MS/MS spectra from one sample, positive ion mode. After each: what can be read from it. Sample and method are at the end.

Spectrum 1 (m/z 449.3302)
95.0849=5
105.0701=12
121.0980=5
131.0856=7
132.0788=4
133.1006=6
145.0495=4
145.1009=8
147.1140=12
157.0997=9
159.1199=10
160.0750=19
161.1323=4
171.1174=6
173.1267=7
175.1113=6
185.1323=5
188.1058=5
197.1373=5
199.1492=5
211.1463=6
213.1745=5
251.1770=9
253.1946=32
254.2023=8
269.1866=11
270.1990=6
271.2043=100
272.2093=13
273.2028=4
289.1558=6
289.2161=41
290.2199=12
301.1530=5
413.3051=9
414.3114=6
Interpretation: Ion formula C27H45O5+; adduct and structure open. This scan alone may not settle the call. Estimated probability 0.91. RT = 5.2 min.
Possible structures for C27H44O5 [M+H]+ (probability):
Paniculogenin, CC1COC2(OC3CC4C5CC(O)C6CC(O)CCC6(C)C5CCC4(C)C3C2C)C(O)C1 (0.17)
CC1C2C(CC3C4CCC5CC(O)CC(O)C5(C)C4CCC32C)OC12CCC(C)(O)CO2 (0.09)
Asperagenin, CC1C2C(CC3C4CC(O)C5CC(O)CCC5(C)C4CCC32C)OC12CCC(C)(O)CO2 (0.03)
other (0.71)

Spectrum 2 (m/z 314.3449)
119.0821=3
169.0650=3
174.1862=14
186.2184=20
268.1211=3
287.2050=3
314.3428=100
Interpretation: Tentative composition C20H44NO+. This scan alone may not settle the call. RT = 5.2 min

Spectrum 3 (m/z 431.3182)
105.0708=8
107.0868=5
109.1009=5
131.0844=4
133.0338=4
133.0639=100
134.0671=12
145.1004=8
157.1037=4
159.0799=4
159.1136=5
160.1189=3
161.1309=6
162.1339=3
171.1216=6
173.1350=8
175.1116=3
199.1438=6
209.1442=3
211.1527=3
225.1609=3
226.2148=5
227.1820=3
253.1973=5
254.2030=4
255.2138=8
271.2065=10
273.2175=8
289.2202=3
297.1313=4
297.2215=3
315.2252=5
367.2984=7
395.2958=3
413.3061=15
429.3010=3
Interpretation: Main product ions: 413.3061 C27H41O3+, 367.2984 C26H39O+, 271.2065 C19H27O+, 145.1004 C11H13+, 133.0639 C9H9O+, 105.0708 C8H9+. Tentative composition C27H43O4+. Estimated probability 0.54. RT = 5.2 min

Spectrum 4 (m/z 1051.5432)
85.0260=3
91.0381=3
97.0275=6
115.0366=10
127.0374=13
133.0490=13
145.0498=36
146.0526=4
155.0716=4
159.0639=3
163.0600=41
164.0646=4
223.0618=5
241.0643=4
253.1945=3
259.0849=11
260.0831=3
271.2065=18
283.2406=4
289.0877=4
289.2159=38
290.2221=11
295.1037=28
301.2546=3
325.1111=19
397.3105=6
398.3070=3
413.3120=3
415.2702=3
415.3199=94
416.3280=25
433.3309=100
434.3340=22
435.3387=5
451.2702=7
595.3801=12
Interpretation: Assigned ions: 433.3309 C27H45O4+, 415.3199 C27H43O3+. Tentatively Gitonin, CC1CCC2(OC1)OC1CC3C4CCC5CC(OC6OC(CO)C(OC7OC(CO)C(O)C(OC8OCC(O)C(O)C8O)C7OC7OC(CO)C(O)C(O)C7O)C(O)C6O)C(O)CC5(C)C4CCC3(C)C1C2C or a related isomer (C50H82O23, [M+H]+). Class: Steroids and steroid derivatives. Estimated probability 0.52. RT = 5.2 min.
Possible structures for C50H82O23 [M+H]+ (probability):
Gitonin, CC1CCC2(OC1)OC1CC3C4CCC5CC(OC6OC(CO)C(OC7OC(CO)C(O)C(OC8OCC(O)C(O)C8O)C7OC7OC(CO)C(O)C(O)C7O)C(O)C6O)C(O)CC5(C)C4CCC3(C)C1C2C (0.12)
other (0.88)

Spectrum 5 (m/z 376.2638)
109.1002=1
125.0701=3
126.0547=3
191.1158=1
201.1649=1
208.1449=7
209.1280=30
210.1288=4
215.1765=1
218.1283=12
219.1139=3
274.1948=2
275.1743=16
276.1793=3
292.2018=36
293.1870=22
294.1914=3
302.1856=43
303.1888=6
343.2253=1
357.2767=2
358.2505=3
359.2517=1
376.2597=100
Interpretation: Fragments: 302.1856 C17H24N3O2+, 292.2018 C16H26N3O2+, 275.1743 C16H23N2O2+, 218.1283 C12H16N3O+, 209.1280 C11H17N2O2+, 208.1449 C11H18N3O+. Tentatively CC(C)(C)C(=O)Nc1cc(NC(=O)C(C)(C)C)cc(NC(=O)C(C)(C)C)c1 or a related isomer (C21H33N3O3, [M+H]+). Class: Benzene and substituted derivatives. Estimated probability 0.52. RT = 5.3 min.
Possible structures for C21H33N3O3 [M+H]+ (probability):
CC(C)(C)C(=O)Nc1cc(NC(=O)C(C)(C)C)cc(NC(=O)C(C)(C)C)c1 (0.41)
other (0.59)

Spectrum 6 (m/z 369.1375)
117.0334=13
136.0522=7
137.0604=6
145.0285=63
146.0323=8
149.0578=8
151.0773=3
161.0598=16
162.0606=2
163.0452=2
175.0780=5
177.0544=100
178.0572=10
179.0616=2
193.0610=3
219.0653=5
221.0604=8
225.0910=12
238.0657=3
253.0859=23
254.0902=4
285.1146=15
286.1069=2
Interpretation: [M+H]+ of C21H20O6, probably curcumin, COc1cc(C=CC(=O)CC(=O)C=Cc2ccc(O)c(OC)c2)ccc1O. This scan alone may not settle the call. Estimated probability 0.71. RT = 5.4 min.
Possible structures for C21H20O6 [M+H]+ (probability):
curcumin, COc1cc(C=CC(=O)CC(=O)C=Cc2ccc(O)c(OC)c2)ccc1O (0.71)
other (0.29)

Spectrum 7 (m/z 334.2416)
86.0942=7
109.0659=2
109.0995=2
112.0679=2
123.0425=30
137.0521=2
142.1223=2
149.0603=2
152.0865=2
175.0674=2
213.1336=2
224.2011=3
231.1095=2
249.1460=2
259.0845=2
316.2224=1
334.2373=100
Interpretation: Likely formula C20H31NO3 ([M+H]+, ion C20H32NO3+). This scan alone may not settle the call. Estimated probability 0.80. RT = 5.5 min.
Possible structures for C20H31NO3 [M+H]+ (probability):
O=C(CCCCCCCCc1ccc(O)c(O)c1)N1CCCCC1 (in silico) (0.15)
other (0.85)

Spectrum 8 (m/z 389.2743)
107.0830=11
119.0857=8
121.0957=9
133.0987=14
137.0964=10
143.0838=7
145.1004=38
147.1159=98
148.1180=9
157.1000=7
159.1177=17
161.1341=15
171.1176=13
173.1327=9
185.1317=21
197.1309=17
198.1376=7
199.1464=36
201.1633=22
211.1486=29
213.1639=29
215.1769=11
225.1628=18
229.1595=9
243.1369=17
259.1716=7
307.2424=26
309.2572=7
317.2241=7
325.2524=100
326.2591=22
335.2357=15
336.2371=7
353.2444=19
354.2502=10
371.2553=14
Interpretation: Peaks explained: 325.2524 C23H33O+, 147.1159 C11H15+. Tentatively 3,12-Diketocholanic acid, CC(CCC(=O)O)C1CCC2C3CCC4CC(=O)CCC4(C)C3CC(=O)C12C or a related isomer (C24H36O4, [M+H]+). Class: Steroids and steroid derivatives. Estimated probability 0.52. RT = 5.6 min.
Possible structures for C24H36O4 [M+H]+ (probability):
3,12-Diketocholanic acid, CC(CCC(=O)O)C1CCC2C3CCC4CC(=O)CCC4(C)C3CC(=O)C12C (0.40)
7,12-Dioxo-5beta-cholan-24-oic acid, CC(CCC(=O)O)C1CCC2C3C(=O)CC4CCCCC4(C)C3CC(=O)C12C (0.03)
other (0.57)

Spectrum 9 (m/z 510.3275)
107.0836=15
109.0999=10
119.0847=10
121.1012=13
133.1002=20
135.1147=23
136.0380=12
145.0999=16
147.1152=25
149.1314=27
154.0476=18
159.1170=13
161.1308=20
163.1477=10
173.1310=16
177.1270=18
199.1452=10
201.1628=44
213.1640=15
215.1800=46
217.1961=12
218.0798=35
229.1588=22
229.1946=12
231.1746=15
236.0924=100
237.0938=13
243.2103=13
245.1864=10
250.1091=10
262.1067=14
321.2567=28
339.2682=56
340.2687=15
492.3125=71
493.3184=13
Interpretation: Main product ions: 492.3125 C31H42NO4+, 339.2682 C24H35O+, 236.0924 C12H14NO4+, 215.1800 C16H23+. Tentative composition C31H44NO5+. Estimated probability 0.70. RT = 5.7 min.
Possible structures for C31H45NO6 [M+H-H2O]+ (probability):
CC(CCC(=O)Nc1ccc(O)c(C(=O)O)c1)C1CCC2C3CCC4CC(O)CCC4(C)C3CC(O)C12C (in silico) (0.20)
other (0.80)

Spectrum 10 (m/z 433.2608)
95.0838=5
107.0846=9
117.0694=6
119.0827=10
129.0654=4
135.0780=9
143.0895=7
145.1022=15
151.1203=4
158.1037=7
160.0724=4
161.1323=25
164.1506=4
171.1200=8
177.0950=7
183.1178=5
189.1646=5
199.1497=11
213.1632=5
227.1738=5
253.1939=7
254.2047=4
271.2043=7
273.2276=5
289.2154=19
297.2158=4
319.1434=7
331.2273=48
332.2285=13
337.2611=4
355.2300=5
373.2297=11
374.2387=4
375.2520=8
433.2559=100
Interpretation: Tentative composition C23H38NaO6+. This scan alone may not settle the call. Estimated probability 0.71. RT = 5.7 min

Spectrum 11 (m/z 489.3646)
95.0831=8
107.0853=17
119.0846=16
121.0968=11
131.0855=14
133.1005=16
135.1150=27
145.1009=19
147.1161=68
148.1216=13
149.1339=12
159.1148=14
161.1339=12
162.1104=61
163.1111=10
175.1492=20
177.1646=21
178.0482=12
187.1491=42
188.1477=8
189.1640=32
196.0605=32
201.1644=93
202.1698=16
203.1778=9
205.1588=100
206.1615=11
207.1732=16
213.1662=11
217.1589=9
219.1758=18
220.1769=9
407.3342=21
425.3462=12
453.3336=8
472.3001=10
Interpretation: Assigned ions: 205.1588 C14H21O+, 201.1644 C15H21+, 189.1640 C14H21+, 187.1491 C14H19+, 147.1161 C11H15+, 135.1150 C10H15+. Tentatively euscaphic acid, CC1CCC2(C(=O)O)CCC3(C)C(=CCC4C5(C)CC(O)C(O)C(C)(C)C5CCC43C)C2C1(C)O or a related isomer (C30H48O5, [M+H]+). Class: Prenol lipids. Estimated probability 0.58. RT = 5.7 min.
Possible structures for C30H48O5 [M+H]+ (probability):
euscaphic acid, CC1CCC2(C(=O)O)CCC3(C)C(=CCC4C5(C)CC(O)C(O)C(C)(C)C5CCC43C)C2C1(C)O (0.19)
CC1(C)CCC2(C(=O)O)CCC3(C)C(=CCC4C5(C)CC(O)C(O)C(C)(C)C5CCC43C)C2(O)C1 (0.05)
CC1CCC2(C(=O)O)CCC3(C)C(=CCC4C5(C)CC(O)OCC(C)(C)C5CCC43C)C2C1(C)O (0.04)
CC1C(O)CC2(C(=O)O)CCC3(C)C(=CCC4C5(C)CC(O)C(O)C(C)(C)C5CCC43C)C2C1C (0.04)
other (0.68)

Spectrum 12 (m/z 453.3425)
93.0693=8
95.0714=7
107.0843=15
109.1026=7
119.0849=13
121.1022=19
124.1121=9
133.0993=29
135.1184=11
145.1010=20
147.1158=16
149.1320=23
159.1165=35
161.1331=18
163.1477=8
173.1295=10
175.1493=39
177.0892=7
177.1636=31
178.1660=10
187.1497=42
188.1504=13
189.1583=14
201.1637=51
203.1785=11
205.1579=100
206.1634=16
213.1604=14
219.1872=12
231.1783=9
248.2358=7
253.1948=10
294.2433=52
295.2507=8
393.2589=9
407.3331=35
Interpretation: Assigned ions: 205.1579 C14H21O+, 201.1637 C15H21+. Tentatively C=C(C)C1CCC2(C(=O)O)CCC3(C)C(CCC4C5(C)CCC(=O)C(C)(C)C5C(O)CC43C)C12 or a related isomer (C30H46O4, [M+H-H2O]+). Class: Prenol lipids. Estimated probability 0.51. RT = 5.7 min.
Possible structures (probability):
C=C(C)C1CCC2(C(=O)O)CCC3(C)C(CCC4C5(C)CCC(=O)C(C)(C)C5C(O)CC43C)C12 as [M+H-H2O]+ (0.31)
CC(C)C1C2CC3(CCC4(C)C(=CCC5C6(C)CCC(=O)C(C)(C)C6CCC54C)C13)C(=O)O2 as [M+H]+ (0.04)
other (0.65)

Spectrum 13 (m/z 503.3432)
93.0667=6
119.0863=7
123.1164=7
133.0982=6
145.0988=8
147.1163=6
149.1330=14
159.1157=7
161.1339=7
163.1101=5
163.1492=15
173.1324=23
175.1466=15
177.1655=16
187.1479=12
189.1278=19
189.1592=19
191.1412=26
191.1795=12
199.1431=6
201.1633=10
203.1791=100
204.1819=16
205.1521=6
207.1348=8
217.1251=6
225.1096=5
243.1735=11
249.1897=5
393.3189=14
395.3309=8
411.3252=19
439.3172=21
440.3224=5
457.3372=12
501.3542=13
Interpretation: Fragments: 439.3172 C29H43O3+, 203.1791 C15H23+, 191.1412 C13H19O+, 173.1324 C13H17+. Likely Medicagenic acid, CC1(C)CCC2(C(=O)O)CCC3(C)C(=CCC4C5(C)CC(O)C(O)C(C)(C(=O)O)C5CCC43C)C2C1 or a close isomer (C30H46O6, [M+H]+). Class: Prenol lipids. Estimated probability 0.82. RT = 5.7 min.
Possible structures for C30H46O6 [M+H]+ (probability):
Medicagenic acid, CC1(C)CCC2(C(=O)O)CCC3(C)C(=CCC4C5(C)CC(O)C(O)C(C)(C(=O)O)C5CCC43C)C2C1 (0.38)
other (0.62)

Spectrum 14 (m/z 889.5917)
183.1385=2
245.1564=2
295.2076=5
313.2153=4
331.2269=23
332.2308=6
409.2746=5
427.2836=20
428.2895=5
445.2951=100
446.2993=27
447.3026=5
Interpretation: Fragment formulas: 445.2951 C27H41O5+, 331.2269 C21H31O3+. Tentative composition C54H81O10+. Estimated probability 0.77. RT = 5.8 min

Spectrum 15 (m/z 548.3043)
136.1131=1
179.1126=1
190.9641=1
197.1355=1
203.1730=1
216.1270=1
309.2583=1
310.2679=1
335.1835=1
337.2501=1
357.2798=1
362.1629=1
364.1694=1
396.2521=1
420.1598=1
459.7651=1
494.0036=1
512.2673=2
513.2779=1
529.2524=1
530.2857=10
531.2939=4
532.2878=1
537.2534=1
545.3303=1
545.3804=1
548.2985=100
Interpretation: Fragment formulas: 530.2857 C33H40NO5+, 362.1629 C19H24NO6+. Tentatively Prostaglandin E2 p-benzamidophenyl ester, CCCCCC(O)C=CC1C(O)CC(=O)C1CC=CCCCC(=O)Oc1ccc(NC(=O)c2ccccc2)cc1 (C33H41NO6, [M+H]+). Estimated probability 0.53. RT = 5.8 min.
Possible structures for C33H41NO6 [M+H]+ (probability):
Prostaglandin E2 p-benzamidophenyl ester, CCCCCC(O)C=CC1C(O)CC(=O)C1CC=CCCCC(=O)Oc1ccc(NC(=O)c2ccccc2)cc1 (0.53)
other (0.47)

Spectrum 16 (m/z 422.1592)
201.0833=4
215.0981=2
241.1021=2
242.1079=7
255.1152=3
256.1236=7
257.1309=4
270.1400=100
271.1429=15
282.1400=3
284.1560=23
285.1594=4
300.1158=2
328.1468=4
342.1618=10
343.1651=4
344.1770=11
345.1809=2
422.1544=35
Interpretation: Tentatively CC(C)c1nc(N(C)S(C)(=O)=O)nc(-c2ccc(F)cc2)c1C=CC1OCCO1 or a related isomer (C20H24FN3O4S, [M+H]+). Estimated probability 0.52. RT = 6.0 min

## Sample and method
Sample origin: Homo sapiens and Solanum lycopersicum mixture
Instrument: maXis
Study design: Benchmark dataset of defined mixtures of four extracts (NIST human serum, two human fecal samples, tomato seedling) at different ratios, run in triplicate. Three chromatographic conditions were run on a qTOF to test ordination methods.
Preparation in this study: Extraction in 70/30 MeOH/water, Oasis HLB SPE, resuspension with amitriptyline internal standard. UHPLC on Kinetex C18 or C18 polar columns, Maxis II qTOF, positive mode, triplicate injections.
Serum percent: 0
Material: mixture of human serum (NIST SRM 1950), human fecal extracts and tomato seedling extract
Extract: 70/30 methanol/water, SPE Oasis HLB
Title: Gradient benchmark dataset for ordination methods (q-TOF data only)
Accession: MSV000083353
